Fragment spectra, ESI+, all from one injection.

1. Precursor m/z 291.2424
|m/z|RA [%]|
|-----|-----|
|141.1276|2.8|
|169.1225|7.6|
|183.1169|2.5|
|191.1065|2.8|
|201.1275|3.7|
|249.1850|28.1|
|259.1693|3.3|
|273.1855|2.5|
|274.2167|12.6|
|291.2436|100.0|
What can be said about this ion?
Mass differences fit NH3 to 274.2167. Small ions: 141.1276 C9H17O+. It comes off at 736 s.

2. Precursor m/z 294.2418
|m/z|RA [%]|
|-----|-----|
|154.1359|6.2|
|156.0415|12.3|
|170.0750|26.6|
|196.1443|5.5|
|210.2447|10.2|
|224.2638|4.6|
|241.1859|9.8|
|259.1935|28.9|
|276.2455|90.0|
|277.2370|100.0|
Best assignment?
Ion formula probably C18H32NO2+. Some main peaks are unassigned, so the spectrum may be mixed. It comes off at 777 s.

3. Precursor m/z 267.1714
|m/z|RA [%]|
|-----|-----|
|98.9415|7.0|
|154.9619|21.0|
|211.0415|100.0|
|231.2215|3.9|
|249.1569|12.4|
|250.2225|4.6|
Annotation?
Ion formula C12H28O4P+; adduct and structure open. This scan alone may not settle the call. Some main peaks are unassigned, so the spectrum may be mixed. It comes off at 851 s.

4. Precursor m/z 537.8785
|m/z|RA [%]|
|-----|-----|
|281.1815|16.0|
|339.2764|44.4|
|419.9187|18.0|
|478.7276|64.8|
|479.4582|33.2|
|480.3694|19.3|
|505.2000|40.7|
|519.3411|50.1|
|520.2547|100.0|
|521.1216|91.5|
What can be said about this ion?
Likely inorganic or metal-containing ion. This scan alone may not settle the call. Confidence 0.78. It comes off at 920 s.

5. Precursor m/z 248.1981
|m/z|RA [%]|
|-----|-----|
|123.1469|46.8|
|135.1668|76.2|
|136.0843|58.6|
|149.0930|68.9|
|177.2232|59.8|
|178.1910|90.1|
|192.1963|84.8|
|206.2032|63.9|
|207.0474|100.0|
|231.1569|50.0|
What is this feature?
Ion formula probably C14H27NNaO+. Another ion of the same compound would help confirm this. Some main peaks are unassigned, so the spectrum may be mixed. It comes off at 949 s.

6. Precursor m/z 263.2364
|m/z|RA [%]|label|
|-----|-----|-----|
|95.0855|5.3|C7H11+|
|109.1013|5.9|C8H13+|
|121.1014|2.5|C9H13+|
|123.1171|4.4|C9H15+|
|137.1327|2.7|C10H17+|
|149.1329|2.7|C11H17+|
|161.1329|2.4|C12H17+|
|163.1485|2.4|C12H19+|
|245.2269|19.3|C18H29+|
|263.2373|100.0|C18H31O+ (precursor)|
What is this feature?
Likely the lipid FA 18:2 (C18H32O2, [M+H-H2O]+). Confidence 0.72. It comes off at 986 s.

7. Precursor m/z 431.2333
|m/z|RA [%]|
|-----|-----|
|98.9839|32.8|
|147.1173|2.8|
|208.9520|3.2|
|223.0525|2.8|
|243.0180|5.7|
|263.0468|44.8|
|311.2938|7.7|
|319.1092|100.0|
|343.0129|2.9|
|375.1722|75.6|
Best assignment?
Candidate ion formulas, none certain: C25H36O4P+ 0.33. Mass differences fit C4H8 to 375.1722. It comes off at 992 s.

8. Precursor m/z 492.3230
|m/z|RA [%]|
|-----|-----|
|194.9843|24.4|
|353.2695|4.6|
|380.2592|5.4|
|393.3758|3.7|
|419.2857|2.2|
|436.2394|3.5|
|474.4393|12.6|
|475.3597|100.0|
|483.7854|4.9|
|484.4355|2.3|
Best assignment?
Ion formula probably C28H47NO4P+. Another ion of the same compound would help confirm this. Some main peaks are unassigned, so the spectrum may be mixed. It comes off at 994 s.

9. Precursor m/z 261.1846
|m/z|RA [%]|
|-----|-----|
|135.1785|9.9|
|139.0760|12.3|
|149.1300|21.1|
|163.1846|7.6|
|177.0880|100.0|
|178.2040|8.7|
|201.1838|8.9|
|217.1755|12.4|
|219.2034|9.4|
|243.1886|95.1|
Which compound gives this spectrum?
Ion formula probably C17H25O2+. This scan alone may not settle the call. Some main peaks are unassigned, so the spectrum may be mixed. It comes off at 997 s.

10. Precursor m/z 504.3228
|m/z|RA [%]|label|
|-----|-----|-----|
|164.9211|5.6||
|184.8901|2.6||
|319.1086|6.9|C17H20O4P+|
|375.1723|100.0|C21H28O4P+|
|385.1788|11.0||
|386.1741|2.2||
|431.2344|70.8|C25H36O4P+|
|462.1548|2.2||
|487.2965|18.4|C29H44O4P+|
|490.4582|2.3||
What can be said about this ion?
Ion formula probably C29H47NO4P+. Confidence 0.59. It comes off at 1020 s.
Possible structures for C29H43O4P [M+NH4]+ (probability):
- CC(C)(C)c1cc2c(c(C(C)(C)C)c1)OP(=O)(O)Oc1c(cc(C(C)(C)C)cc1C(C)(C)C)C2, p=0.47
- none of these, p=0.53

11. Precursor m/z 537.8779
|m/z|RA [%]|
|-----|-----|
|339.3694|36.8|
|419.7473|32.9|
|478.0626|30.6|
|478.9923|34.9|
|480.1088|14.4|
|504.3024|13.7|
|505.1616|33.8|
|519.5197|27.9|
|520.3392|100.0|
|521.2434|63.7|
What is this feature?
Likely inorganic or metal-containing ion. This scan alone may not settle the call. Confidence 0.78. It comes off at 1057 s.

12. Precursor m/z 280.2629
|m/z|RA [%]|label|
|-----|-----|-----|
|95.0854|19.0|C7H11+|
|109.1012|17.8|C8H13+|
|114.0915|10.4|C6H12NO+|
|123.1169|12.8|C9H15+|
|133.1013|11.5|C10H13+|
|149.1326|10.6|C11H17+|
|163.1484|11.0|C12H19+|
|245.2267|70.5|C18H29+|
|263.2372|92.9|C18H31O+|
|280.2636|100.0|C18H34NO+ (precursor)|
Best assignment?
Likely the lipid FA 18:2 amide (C18H33NO, [M+H]+). Confidence 0.75. It comes off at 1060 s.

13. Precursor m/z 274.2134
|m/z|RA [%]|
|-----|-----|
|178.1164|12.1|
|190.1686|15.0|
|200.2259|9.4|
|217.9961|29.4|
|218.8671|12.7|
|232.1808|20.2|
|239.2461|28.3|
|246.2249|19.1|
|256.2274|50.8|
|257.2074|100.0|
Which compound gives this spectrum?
Ion formula C16H29NNaO+; adduct and structure open. Another ion of the same compound would help confirm this. Some main peaks are unassigned, so the spectrum may be mixed. It comes off at 1077 s.

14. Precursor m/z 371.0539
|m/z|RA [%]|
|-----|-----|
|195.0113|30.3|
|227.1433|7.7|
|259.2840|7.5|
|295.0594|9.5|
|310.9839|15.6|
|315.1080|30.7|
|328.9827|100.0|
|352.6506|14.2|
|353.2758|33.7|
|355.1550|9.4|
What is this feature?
Likely metal adduct ion. This scan alone may not settle the call. Confidence 0.73. It comes off at 1089 s.

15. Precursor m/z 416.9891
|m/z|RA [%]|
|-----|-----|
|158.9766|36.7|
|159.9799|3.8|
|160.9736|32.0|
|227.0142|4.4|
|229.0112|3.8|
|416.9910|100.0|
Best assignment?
Likely inorganic or metal-containing ion. Confidence 0.80. It comes off at 1107 s.

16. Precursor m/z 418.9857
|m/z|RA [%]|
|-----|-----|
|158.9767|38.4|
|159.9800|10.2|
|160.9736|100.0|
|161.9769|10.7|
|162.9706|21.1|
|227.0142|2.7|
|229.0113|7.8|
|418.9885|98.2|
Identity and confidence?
Likely inorganic or metal-containing ion. Confidence 0.65. It comes off at 1109 s.

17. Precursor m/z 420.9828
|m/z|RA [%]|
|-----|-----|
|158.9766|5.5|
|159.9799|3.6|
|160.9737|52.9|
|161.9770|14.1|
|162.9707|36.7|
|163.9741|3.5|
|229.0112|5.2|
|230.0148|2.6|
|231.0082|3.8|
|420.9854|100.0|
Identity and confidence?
Likely inorganic or metal-containing ion. Confidence 0.80. It comes off at 1127 s.

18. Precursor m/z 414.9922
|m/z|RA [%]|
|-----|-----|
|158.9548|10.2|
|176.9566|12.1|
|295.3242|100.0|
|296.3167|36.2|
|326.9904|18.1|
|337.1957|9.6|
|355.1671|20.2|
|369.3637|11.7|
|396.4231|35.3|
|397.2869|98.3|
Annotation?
Ion formula C18H15Cl4N2O+; adduct and structure open. This scan alone may not settle the call. It comes off at 1175 s.

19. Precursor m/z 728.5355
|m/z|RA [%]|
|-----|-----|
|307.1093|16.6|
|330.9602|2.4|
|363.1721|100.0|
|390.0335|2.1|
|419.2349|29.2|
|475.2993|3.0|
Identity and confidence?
Candidate ion formulas, none certain: C44H75NO5P+ 0.33. It comes off at 1186 s.

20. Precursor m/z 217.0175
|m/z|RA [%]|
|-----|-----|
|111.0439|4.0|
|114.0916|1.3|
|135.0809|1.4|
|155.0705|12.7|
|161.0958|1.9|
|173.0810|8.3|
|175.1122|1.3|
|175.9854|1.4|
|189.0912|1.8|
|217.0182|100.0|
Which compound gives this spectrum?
Small ions: 111.0439 C6H7O2+. It comes off at 1261 s.

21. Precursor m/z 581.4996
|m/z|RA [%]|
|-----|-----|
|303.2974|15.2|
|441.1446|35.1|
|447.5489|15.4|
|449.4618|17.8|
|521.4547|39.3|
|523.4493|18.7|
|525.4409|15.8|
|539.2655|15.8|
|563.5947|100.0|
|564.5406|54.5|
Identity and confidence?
Ion formula probably C36H66N2NaO2+. Another ion of the same compound would help confirm this. It comes off at 1350 s.

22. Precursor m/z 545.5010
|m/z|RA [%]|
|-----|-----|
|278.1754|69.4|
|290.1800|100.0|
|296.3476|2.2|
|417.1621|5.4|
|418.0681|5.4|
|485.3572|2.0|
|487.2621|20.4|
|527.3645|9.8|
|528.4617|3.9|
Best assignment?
Ion formula probably C33H66N2NaO2+. Another ion of the same compound would help confirm this. It comes off at 1440 s.

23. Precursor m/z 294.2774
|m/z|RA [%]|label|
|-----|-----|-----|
|95.0854|8.0|C7H11+|
|97.1010|5.0|C7H13+|
|109.1012|7.5|C8H13+|
|121.1013|4.6|C9H13+|
|123.1170|5.3|C9H15+|
|135.1170|4.5|C10H15+|
|259.2423|21.4|C19H31+|
|265.2529|4.5|C18H33O+|
|277.2530|26.7|C19H33O+|
|294.2793|100.0|C19H36NO+ (precursor)|
Annotation?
Likely the lipid FA 19:2 amide (C19H35NO, [M+H]+). Confidence 0.76. It comes off at 1442 s.

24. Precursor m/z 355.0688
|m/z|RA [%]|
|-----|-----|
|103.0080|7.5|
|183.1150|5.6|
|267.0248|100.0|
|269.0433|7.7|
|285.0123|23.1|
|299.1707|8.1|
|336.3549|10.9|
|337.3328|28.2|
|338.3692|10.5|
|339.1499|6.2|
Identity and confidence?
Likely siloxane background ion. This scan alone may not settle the call. Confidence 0.93. It comes off at 1537 s.

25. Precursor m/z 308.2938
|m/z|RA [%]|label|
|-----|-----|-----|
|95.0855|39.2|C7H11+|
|97.1012|22.9|C7H13+|
|109.1012|34.2|C8H13+|
|114.0915|15.8|C6H12NO+|
|121.1014|18.2|C9H13+|
|123.1170|23.0|C9H15+|
|135.1171|19.2|C10H15+|
|273.2583|72.6|C20H33+|
|291.2689|100.0|C20H35O+|
|308.2954|60.7|C20H38NO+ (precursor)|
Which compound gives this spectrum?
Likely the lipid FA 20:2 amide (C20H37NO, [M+H]+). Confidence 0.88. It comes off at 1555 s.

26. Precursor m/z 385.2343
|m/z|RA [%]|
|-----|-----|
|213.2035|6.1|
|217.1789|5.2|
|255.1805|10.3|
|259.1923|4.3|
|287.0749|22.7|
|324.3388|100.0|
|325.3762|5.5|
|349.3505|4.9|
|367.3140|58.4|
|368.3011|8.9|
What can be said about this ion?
Ion formula C22H34NaO4+; adduct and structure open. This scan alone may not settle the call. It comes off at 1622 s.

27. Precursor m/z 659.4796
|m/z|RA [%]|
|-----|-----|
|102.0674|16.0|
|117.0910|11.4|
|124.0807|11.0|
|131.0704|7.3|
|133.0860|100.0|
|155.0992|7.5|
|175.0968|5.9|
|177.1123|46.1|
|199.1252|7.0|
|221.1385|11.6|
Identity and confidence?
Small ions: 133.0860 C6H13O3+, 131.0704 C6H11O3+, 117.0910 C6H13O2+. It comes off at 1627 s.

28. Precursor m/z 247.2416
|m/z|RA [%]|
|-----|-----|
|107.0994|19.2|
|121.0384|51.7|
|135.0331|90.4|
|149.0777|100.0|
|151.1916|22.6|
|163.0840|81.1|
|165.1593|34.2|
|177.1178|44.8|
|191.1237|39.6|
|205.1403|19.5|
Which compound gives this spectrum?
Ion formula C18H31+; adduct and structure open. This scan alone may not settle the call. Some main peaks are unassigned, so the spectrum may be mixed. It comes off at 1668 s.

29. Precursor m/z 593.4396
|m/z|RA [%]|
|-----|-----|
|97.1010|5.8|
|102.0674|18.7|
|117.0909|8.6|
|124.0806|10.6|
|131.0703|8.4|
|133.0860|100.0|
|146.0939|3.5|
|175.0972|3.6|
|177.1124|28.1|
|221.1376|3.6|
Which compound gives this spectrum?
Candidate ion formulas, none certain: C35H61O7+ 0.79. The first would be C35H60O7 as [M+H]+. Under C35H61O7+: main product ions: 131.0703 C6H11O3+, 117.0909 C6H13O2+, 97.1010 C7H13+. It comes off at 1678 s.

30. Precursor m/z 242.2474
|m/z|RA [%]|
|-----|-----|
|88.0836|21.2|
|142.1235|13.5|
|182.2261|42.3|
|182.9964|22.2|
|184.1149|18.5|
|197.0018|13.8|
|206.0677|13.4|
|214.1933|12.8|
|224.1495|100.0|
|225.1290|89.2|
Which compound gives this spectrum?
Ion formula probably C15H32NO+. This scan alone may not settle the call. Some main peaks are unassigned, so the spectrum may be mixed. It comes off at 1711 s.

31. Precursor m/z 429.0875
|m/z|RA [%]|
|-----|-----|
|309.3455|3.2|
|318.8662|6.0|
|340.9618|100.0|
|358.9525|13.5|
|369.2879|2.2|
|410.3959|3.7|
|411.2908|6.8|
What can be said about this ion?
Likely siloxane background ion. This scan alone may not settle the call. Confidence 0.93. It comes off at 1772 s.

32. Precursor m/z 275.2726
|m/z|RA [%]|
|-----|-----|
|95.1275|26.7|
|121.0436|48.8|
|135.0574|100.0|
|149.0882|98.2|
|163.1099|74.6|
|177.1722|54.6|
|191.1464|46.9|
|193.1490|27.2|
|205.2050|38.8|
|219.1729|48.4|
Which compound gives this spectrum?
Ion formula C20H35+; adduct and structure open. This scan alone may not settle the call. Some main peaks are unassigned, so the spectrum may be mixed. It comes off at 1824 s.

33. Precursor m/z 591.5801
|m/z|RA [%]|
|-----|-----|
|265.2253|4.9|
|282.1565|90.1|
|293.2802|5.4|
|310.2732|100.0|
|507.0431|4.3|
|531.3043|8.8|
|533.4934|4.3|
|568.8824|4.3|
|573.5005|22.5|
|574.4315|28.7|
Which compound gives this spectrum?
Ion formula probably C38H75N2O2+. Some main peaks are unassigned, so the spectrum may be mixed. It comes off at 1843 s.

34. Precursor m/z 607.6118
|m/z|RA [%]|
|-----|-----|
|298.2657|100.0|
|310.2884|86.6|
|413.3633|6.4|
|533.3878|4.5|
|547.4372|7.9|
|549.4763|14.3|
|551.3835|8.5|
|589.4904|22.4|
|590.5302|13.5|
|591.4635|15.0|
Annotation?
Candidate ion formulas, none certain: C39H79N2O2+ 0.11. It comes off at 1866 s.

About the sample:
Sample origin: Homo sapiens
Instrument: LTQ Orbitrap Velos
Method: lipidomics, positive mode
Material: Calu-3 2B4 cells
Time: 12 hours
Treatment: mock infection
Title: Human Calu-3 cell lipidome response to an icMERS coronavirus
